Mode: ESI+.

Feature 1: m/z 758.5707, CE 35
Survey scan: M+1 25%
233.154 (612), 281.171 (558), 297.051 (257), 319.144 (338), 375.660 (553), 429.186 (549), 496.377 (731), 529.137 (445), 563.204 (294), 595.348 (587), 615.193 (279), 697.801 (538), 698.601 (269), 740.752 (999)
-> Tentative composition C42H81NO8P+. This scan alone may not settle the call. Much of the strong signal is not assigned to this ion. Eluted at 4825 s.

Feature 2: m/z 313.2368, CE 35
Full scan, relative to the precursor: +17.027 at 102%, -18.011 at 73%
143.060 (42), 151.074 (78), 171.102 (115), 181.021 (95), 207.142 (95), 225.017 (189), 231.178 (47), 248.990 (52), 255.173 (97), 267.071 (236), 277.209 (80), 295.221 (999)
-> Tentative composition C18H33O4+. Much of the strong signal is not assigned to this ion. Eluted at 4816 s.

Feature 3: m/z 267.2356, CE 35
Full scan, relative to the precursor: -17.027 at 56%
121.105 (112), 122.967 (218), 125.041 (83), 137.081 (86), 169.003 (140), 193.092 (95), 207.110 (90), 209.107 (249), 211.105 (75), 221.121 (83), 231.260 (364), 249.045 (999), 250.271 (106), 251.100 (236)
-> Precursor loses HCl to 231.260. Eluted at 4776 s.

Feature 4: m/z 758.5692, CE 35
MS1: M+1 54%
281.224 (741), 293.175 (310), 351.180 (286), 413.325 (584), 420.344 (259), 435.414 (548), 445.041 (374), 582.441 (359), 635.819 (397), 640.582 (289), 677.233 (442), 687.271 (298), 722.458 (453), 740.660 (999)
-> Tentative composition C42H81NO8P+. Much of the strong signal is not assigned to this ion. Eluted at 4784 s.

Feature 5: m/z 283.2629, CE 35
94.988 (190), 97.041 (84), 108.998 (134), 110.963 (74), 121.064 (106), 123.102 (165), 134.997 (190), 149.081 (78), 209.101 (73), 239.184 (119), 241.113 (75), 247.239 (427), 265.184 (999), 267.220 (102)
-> Tentative composition C18H35O2+. Much of the strong signal is not assigned to this ion. The spectrum may be mixed. Eluted at 4791 s.

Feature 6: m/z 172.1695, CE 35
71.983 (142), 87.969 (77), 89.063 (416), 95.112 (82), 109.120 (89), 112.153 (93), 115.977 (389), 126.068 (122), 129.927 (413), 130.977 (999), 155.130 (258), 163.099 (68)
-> Tentative composition C10H22NO+. Much of the strong signal is not assigned to this ion. Eluted at 4749 s.

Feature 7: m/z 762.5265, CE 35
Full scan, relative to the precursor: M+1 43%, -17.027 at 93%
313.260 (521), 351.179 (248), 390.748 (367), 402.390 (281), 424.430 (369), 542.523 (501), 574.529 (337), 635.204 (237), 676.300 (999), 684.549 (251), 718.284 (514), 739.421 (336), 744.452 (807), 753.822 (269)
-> Tentative composition C40H77NO10P+. Much of the strong signal is not assigned to this ion. Eluted at 4773 s.

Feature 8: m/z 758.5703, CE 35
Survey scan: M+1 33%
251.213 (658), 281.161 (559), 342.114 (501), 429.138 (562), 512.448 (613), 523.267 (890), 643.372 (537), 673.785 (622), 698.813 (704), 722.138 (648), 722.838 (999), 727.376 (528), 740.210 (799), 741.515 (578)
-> Tentative composition C42H81NO8P+. Much of the strong signal is not assigned to this ion. Eluted at 4745 s.

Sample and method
Acquired on: LTQ-FT (Thermo Fisher Scientific)
Run details: blank or medium control
Dataset: LC-MS analysis of parsley
Repository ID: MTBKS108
